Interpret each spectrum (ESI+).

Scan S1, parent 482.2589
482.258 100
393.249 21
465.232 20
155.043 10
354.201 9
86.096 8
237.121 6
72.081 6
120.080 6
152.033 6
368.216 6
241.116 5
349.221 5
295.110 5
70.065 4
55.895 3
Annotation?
Ion C20H37N5NaO7+, likely [M+Na]+ of C20H37N5O7; structure open. Another ion of the same compound would help confirm this. tR 2.3 min.
Peak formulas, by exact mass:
- 70.065 C4H8N+
- 72.081 C4H10N+
- 86.096 C5H12N+
- 120.080 C8H10N+
- 152.033 C5H7NNaO3+
- 155.043 C4H8N2NaO3+
- 237.121 C10H18N2NaO3+
- 241.116 C9H18N2NaO4+
- 354.201 C15H29N3NaO5+
- 368.216 C16H31N3NaO5+
- 393.249 C20H33N4O4+
- 465.232 C20H34N4NaO7+
- 482.258 precursor

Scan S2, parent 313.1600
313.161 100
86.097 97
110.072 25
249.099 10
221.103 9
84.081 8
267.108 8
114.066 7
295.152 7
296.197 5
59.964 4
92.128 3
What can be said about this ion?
Fragments with one fitting formula: 114.066 C4H8N3O+, 86.097 C5H12N+, 84.081 C5H10N+. Possible markers: 86.097 (leucine or isoleucine immonium). Candidate ion formulas, none certain: C11H25N2O8+, score 0.27. tR 2.5 min.

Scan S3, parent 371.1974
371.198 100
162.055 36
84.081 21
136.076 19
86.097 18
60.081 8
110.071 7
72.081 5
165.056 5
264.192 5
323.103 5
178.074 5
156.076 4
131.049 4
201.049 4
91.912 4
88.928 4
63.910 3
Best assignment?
Fragments with one fitting formula: 136.076 C8H10NO+, 110.071 C5H8N3+, 86.097 C5H12N+, 84.081 C5H10N+, 72.081 C4H10N+, 60.081 C3H10N+. Possible markers: 136.076 (tyrosine immonium), 110.071 (histidine immonium), 86.097 (leucine or isoleucine immonium). tR 2.5 min.

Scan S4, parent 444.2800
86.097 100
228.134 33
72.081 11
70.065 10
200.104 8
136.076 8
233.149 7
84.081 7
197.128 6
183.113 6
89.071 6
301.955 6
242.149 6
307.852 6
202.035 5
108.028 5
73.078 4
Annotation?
Ion C20H38N5O6+, likely [M+H]+ of C20H37N5O6; structure open. A better scan would help confirm this. tR 2.6 min.
Peak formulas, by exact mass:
- 70.065 C4H8N+
- 72.081 C4H10N+
- 84.081 C5H10N+
- 86.097 C5H12N+
- 89.071 C3H9N2O+
- 108.028 C2H6NO4+
- 136.076 C8H10NO+
- 183.113 C9H15N2O2+
- 197.128 C10H17N2O2+
- 200.104 C8H14N3O3+
- 228.134 C10H18N3O3+
- 242.149 C11H20N3O3+

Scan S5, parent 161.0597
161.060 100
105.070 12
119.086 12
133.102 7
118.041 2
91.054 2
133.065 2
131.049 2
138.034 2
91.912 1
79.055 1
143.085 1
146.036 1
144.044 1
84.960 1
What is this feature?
Composition C10H9O2+; not identified further. tR 2.6 min.

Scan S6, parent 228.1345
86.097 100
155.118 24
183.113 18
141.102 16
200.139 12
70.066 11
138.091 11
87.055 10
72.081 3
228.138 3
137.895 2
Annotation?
Ion formula probably C10H18N3O3+. A better scan would help confirm this. tR 2.6 min.
Peak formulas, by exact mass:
- 70.066 C4H8N+
- 86.097 C5H12N+
- 87.055 C3H7N2O+
- 138.091 C8H12NO+
- 141.102 C7H13N2O+
- 155.118 C8H15N2O+
- 183.113 C9H15N2O2+
- 200.139 C9H18N3O2+

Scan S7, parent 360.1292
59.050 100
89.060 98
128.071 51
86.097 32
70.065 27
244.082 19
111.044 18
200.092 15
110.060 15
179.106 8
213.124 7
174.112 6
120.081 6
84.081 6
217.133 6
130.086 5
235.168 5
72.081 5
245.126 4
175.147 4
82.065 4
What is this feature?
Candidate ion formulas, none certain: C15H22NO9+, score 0.87. Under C15H22NO9+: peaks explained: 244.082 C10H14NO6+, 200.092 C9H14NO4+, 179.106 C11H15O2+, 174.112 C8H16NO3+, 111.044 C6H7O2+, 89.060 C4H9O2+, 59.050 C3H7O+. tR 2.7 min.

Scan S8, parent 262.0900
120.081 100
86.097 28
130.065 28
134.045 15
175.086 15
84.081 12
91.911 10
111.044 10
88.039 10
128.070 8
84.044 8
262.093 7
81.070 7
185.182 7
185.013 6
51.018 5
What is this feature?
Fragments with one fitting formula: 130.065 C9H8N+, 120.081 C8H10N+, 88.039 C3H6NO2+, 84.081 C5H10N+, 84.044 C4H6NO+, 81.070 C6H9+. Possible markers: 130.065 (indole methylene), 120.081 (phenylalanine immonium). Candidate ion formulas, none certain: C14H16NO2S+, score 0.23. tR 2.9 min.

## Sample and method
Source: Mus musculus
MS platform: Q Exactive
Treatment: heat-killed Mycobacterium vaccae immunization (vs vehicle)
Material: feces
Time: day 62
Setting: chronic disruption of rhythms
Latitude and longitude as deposited: 40.10 N, 107.25 W
Strain: C57BL/6N
Social defeat: SD
Method: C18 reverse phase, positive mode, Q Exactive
Dataset: ONR Primary - Stool
MassIVE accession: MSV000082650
